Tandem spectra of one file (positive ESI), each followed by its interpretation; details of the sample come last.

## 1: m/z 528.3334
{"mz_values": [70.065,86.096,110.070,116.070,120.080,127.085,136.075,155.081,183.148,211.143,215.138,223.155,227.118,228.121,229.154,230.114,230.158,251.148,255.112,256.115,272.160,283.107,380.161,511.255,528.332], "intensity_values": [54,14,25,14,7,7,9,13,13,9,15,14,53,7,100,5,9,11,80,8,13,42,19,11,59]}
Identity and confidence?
Small ions: 116.070 C5H10NO2+, 86.096 C5H12N+, 70.065 C4H8N+. Eluted at 418 s.

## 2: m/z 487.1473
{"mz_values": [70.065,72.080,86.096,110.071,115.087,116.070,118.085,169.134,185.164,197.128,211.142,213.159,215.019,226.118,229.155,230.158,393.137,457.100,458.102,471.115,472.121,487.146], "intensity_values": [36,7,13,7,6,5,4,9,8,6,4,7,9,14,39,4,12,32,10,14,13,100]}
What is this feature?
Small ions: 169.134 C9H17N2O+, 118.085 C5H12NO2+, 116.070 C5H10NO2+, 115.087 C5H11N2O+, 86.096 C5H12N+, 72.080 C4H10N+, 70.065 C4H8N+. Eluted at 416 s.

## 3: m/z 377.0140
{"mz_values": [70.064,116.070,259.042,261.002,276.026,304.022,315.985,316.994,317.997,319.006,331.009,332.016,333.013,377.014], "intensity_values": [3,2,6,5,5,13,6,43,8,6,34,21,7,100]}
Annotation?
Precursor loses CH2O2 to 331.009, C2H4O2 to 316.994. Small ions: 116.070 C5H10NO2+, 70.064 C4H8N+. Ranked ion formulas (unconfirmed): C10H15KN2O9P+, score 0.16. Eluted at 416 s.

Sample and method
Organism: Burkholderia
Mass spectrometer: impact
Extract: solid-phase extraction
Medium: LB
Time: 24 h
Strain: Burkholderia cenocepacia C5424
Project: Burkholderia trimethoprim LB
Tags: Burkholderia, Trimethoprim
MassIVE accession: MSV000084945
